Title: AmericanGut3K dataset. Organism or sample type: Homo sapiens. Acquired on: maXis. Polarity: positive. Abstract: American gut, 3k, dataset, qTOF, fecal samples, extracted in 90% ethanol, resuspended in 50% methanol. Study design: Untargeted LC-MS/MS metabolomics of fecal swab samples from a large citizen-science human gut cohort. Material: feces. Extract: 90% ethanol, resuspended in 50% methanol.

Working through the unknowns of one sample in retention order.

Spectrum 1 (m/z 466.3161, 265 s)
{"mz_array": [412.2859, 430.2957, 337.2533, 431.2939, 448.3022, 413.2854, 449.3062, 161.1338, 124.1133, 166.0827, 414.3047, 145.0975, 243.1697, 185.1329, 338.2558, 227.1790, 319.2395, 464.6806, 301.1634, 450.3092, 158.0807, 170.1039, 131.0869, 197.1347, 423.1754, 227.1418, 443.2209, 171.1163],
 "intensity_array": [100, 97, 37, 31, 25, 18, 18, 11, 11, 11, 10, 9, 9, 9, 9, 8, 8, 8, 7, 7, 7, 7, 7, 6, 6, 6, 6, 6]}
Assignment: Ion C26H44NO6+, likely [M+H]+ of C26H43NO6; structure open. A better scan would help confirm this.
Annotated peaks: 158.0807 C7H12NO3+; 171.1163 C13H15+; 185.1329 C14H17+; 227.1790 C17H23+; 337.2533 C24H33O+; 412.2859 C26H38NO3+ loss of 3 H2O; 430.2957 C26H40NO4+ loss of 2 H2O
Possible structures for C26H43NO6 [M+H]+ (probability): glycohyocholic acid, CC(CCC(=O)NCC(=O)O)C1CCC2C3C(O)C(O)C4CC(O)CCC4(C)C3CCC12C: 0.04; CC(CCC(=O)NCC(=O)O)C1CCC2C3(O)CCC4CC(O)CCC4(C)C3CC(O)C12C: 0.04; CC(CCC(=O)NCC(=O)O)C1CCC2C3CC(O)C4C(O)CCCC4(C)C3CC(O)C12C: 0.03; other: 0.89

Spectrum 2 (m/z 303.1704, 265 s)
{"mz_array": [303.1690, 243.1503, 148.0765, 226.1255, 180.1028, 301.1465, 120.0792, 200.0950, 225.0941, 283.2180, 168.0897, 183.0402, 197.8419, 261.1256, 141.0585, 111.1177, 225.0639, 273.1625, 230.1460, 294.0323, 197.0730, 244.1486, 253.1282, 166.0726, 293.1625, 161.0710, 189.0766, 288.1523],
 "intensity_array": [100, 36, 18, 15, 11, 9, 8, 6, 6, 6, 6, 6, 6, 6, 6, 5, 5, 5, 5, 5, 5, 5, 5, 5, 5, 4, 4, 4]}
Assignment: Ion C17H23N2O3+, likely [M+H]+ of C17H22N2O3; structure open.

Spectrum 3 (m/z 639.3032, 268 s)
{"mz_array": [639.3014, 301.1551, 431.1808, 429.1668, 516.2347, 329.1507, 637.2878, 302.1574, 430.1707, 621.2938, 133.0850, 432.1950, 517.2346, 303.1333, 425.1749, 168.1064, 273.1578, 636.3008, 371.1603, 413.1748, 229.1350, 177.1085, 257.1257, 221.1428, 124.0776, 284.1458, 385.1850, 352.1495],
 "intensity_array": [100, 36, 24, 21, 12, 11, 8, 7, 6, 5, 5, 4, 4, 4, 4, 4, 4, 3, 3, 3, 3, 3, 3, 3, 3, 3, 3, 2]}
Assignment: Tentative formulas, best first: C33H43N4O9+ 0.20. Neutral losses: H2O to 621.2938.

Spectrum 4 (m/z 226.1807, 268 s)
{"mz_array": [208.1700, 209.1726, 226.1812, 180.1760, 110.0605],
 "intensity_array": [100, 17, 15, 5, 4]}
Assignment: Ion C13H24NO2+, likely [M+H]+ of C13H23NO2; structure open. A better scan would help confirm this.
Annotated peaks: 110.0605 C6H8NO+; 208.1700 C13H22NO+ loss of H2O; 226.1812 precursor

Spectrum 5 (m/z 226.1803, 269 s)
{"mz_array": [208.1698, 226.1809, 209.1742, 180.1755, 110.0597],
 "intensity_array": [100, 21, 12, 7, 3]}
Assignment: Ion C13H24NO2+, likely [M+H]+ of C13H23NO2; structure open.
Annotated peaks: 180.1755 C12H22N+ loss of CH2O2; 208.1698 C13H22NO+ loss of H2O; 226.1809 precursor

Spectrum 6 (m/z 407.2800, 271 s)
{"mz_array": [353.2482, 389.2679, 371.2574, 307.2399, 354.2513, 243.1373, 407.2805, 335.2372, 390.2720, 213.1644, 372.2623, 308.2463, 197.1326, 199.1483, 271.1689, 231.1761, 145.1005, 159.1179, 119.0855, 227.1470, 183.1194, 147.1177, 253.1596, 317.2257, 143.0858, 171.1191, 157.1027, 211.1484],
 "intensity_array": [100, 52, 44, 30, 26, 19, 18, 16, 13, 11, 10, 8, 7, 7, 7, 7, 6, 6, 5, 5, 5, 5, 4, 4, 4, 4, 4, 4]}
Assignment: Ion C24H39O5+, likely [M+H]+ of C24H38O5; structure open. A better scan would help confirm this.
Annotated peaks: 119.0855 C9H11+; 145.1005 C11H13+; 147.1177 C11H15+; 159.1179 C12H15+; 197.1326 C15H17+; 199.1483 C15H19+; 213.1644 C16H21+; 317.2257 C24H29+ loss of H10O5; 335.2372 C24H31O+ loss of H8O4; 353.2482 C24H33O2+ loss of 3 H2O; 371.2574 C24H35O3+ loss of 2 H2O; 389.2679 C24H37O4+ loss of H2O; 407.2805 precursor
Possible structures for C24H38O5 [M+H]+ (probability): 3-alpha-7-beta-12-keto, CC(CCC(=O)O)C1CCC2C3C(O)CC4CC(O)CCC4(C)C3CC(=O)C12C: 0.31; 3alpha,6beta,7beta-Trihydroxy-5beta-chol-22-en-24-oic Acid, CC(C=CC(=O)O)C1CCC2C3C(O)C(O)C4CC(O)CCC4(C)C3CCC12C: 0.04; CC(CCC(=O)O)C1CCC2C3CC(O)C4CC(O)CCC4(C)C3CC(=O)C12C: 0.04; CC(CCC(=O)O)C1CCC2C3C(O)CC4CC(O)CCC4(C)C3C(=O)CC12C: 0.04; other: 0.57

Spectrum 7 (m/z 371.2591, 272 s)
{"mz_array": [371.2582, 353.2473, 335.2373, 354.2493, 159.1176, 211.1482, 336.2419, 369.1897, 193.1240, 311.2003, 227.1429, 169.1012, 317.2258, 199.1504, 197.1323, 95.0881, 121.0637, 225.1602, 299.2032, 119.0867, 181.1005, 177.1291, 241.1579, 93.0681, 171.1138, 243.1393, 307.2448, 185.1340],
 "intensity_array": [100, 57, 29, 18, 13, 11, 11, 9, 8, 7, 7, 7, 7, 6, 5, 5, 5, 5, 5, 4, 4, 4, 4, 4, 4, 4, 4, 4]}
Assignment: Ion C24H35O3+, likely [M+H-2H2O]+ of C24H38O5; structure open.
Annotated peaks: 119.0867 C9H11+; 159.1176 C12H15+; 169.1012 C13H13+; 181.1005 C14H13+; 197.1323 C15H17+; 211.1482 C16H19+; 227.1429 C16H19O+; 241.1579 C17H21O+; 243.1393 C16H19O2+; 311.2003 C21H27O2+ loss of C3H8O; 317.2258 C24H29+ loss of 3 H2O; 335.2373 C24H31O+ loss of 2 H2O; 353.2473 C24H33O2+ loss of H2O; 371.2582 precursor
Possible structures (probability): 7-Ketodeoxycholic acid, CC(CCC(=O)O)C1CCC2C3C(=O)CC4CC(O)CCC4(C)C3CC(O)C12C as [M+H-2H2O]+: 0.16; 3-Oxo-5beta-chola-7,9(11)-dien-24-oic Acid, CC(CCC(=O)O)C1CCC2C3=CCC4CC(=O)CCC4(C)C3=CCC21C as [M+H]+: 0.03; other: 0.81

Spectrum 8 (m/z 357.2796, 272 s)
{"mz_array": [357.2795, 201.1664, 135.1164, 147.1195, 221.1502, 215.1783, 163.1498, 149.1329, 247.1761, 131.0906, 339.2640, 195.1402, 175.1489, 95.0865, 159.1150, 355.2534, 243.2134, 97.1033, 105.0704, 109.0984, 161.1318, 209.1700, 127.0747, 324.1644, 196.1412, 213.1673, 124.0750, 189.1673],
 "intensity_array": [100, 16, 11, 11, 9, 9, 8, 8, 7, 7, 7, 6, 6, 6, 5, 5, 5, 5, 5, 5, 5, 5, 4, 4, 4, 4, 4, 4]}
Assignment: Ion formula C24H37O2+; adduct and structure open.

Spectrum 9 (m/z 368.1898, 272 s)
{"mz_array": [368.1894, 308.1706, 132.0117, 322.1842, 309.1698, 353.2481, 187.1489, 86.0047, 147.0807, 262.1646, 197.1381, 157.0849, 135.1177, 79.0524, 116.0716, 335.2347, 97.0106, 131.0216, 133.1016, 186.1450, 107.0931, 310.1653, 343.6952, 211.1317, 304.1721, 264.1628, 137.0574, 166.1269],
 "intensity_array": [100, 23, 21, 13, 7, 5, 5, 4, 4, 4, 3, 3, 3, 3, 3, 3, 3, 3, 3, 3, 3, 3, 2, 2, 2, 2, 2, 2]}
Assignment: Best ion formula, uncertain: C19H30NO4S+. A better scan would help confirm this.

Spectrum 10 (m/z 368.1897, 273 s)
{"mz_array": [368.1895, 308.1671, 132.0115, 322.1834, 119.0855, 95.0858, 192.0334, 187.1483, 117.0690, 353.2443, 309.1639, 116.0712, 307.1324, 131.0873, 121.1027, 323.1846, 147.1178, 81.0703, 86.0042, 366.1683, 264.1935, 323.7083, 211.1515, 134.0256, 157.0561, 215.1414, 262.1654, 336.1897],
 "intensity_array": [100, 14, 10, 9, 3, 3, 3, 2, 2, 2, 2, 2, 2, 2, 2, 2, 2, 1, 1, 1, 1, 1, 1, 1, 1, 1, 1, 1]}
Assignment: Best ion formula, uncertain: C19H30NO4S+.
Annotated peaks: 81.0703 C6H9+; 95.0858 C7H11+; 116.0712 C5H10NO2+; 119.0855 C9H11+; 132.0115 C4H6NO2S+; 147.1178 C11H15+; 187.1483 C14H19+; 192.0334 C6H10NO4S+; 211.1515 C13H23S+; 308.1671 C17H26NO2S+ loss of C2H4O2; 322.1834 C18H28NO2S+ loss of CH2O2; 368.1895 precursor

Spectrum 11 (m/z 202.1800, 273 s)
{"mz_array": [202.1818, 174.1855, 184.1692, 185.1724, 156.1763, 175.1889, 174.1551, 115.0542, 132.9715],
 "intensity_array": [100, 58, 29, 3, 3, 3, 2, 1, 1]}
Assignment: Ion C11H24NO2+, likely [M+H]+ of C11H23NO2; structure open. A better scan would help confirm this.
Annotated peaks: 174.1855 C10H24NO+ loss of CO; 184.1692 C11H22NO+ loss of H2O; 202.1818 precursor

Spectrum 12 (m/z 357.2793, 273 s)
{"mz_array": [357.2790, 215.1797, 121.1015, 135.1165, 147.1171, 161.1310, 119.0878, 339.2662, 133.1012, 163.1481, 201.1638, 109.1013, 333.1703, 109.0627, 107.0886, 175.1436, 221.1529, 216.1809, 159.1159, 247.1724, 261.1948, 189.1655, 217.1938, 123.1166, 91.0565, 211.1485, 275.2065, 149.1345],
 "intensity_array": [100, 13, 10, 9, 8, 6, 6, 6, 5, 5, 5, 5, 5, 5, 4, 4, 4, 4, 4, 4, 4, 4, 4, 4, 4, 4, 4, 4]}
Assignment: Ion formula C24H37O2+; adduct and structure open.

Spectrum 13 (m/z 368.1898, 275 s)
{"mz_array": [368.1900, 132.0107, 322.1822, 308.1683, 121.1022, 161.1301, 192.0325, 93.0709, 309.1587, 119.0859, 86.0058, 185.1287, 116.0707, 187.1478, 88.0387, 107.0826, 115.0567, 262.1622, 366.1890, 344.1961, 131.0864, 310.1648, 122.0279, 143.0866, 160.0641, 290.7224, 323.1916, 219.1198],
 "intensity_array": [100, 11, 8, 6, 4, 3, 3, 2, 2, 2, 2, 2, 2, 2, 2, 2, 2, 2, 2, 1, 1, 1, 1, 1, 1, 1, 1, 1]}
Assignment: Best ion formula, uncertain: C19H30NO4S+.
Annotated peaks: 86.0058 C3H4NS+; 88.0387 C3H6NO2+; 93.0709 C7H9+; 116.0707 C5H10NO2+; 119.0859 C9H11+; 121.1022 C9H13+; 122.0279 C3H8NO2S+; 131.0864 C10H11+; 132.0107 C4H6NO2S+; 143.0866 C11H11+; 187.1478 C14H19+; 192.0325 C6H10NO4S+; 219.1198 C14H19S+; 262.1622 C16H24NS+; 308.1683 C17H26NO2S+ loss of C2H4O2; 323.1916 C18H29NO2S+•; 368.1900 precursor

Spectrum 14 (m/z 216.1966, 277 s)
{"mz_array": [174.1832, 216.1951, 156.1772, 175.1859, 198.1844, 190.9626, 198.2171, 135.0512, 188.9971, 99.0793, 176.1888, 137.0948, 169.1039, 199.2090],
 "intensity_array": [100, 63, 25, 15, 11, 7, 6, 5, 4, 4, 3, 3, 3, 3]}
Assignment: Ion formula C12H26NO2+; adduct and structure open. A better scan would help confirm this. Much of the strong signal is not assigned to this ion.

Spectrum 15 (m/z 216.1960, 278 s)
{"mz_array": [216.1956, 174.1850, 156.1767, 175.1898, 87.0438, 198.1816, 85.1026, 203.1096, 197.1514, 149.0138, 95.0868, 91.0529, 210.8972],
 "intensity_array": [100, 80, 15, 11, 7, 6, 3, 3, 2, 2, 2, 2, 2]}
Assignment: Ion C12H26NO2+, likely [M+H]+ of C12H25NO2; structure open. A better scan would help confirm this.
Annotated peaks: 87.0438 C4H7O2+; 174.1850 C10H24NO+ loss of C2H2O; 216.1956 precursor
Possible structures for C12H25NO2 [M+H]+ (probability): CC(=O)NCCCCCCCCCCO (in silico): 0.13; CCCCCCCCN(CCO)C(C)=O (in silico): 0.04; other: 0.83

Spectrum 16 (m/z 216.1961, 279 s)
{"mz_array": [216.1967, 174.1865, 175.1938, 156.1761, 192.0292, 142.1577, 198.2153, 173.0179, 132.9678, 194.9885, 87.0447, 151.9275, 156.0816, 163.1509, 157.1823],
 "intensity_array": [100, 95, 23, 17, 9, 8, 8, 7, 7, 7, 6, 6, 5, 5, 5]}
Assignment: Ion C12H26NO2+, likely [M+H]+ of C12H25NO2; structure open. A better scan would help confirm this.
Annotated peaks: 87.0447 C4H7O2+; 174.1865 C10H24NO+ loss of C2H2O; 216.1967 precursor
Possible structures for C12H25NO2 [M+H]+ (probability): CC(=O)NCCCCCCCCCCO (in silico): 0.13; CCCCCCCCN(CCO)C(C)=O (in silico): 0.05; other: 0.82

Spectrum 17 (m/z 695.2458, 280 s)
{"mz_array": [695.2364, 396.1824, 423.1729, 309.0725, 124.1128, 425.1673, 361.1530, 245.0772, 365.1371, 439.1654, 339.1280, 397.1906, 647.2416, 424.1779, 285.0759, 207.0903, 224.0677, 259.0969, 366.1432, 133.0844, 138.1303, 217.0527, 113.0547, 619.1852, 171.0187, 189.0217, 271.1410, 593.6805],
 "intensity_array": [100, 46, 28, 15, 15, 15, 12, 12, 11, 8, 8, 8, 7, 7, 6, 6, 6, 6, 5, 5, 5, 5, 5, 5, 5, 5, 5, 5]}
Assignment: Neutral losses: CH4S to 647.2416. By mass alone: 124.1128 C8H14N+.

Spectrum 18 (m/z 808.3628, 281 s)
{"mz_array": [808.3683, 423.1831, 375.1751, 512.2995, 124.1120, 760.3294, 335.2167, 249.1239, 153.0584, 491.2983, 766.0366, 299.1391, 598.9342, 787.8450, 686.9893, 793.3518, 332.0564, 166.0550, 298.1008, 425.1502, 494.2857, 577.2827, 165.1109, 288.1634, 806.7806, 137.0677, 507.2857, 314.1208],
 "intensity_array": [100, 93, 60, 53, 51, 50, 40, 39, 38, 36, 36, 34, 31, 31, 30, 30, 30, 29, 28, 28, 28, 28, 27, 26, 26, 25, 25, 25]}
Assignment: By mass alone: 124.1120 C8H14N+.

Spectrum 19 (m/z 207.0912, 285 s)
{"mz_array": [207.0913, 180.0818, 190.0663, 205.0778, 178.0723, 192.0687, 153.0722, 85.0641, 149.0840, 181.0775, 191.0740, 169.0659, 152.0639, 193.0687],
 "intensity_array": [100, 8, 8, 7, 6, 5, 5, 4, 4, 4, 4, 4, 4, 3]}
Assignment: Ion formula C14H11N2+; adduct and structure open. A better scan would help confirm this.
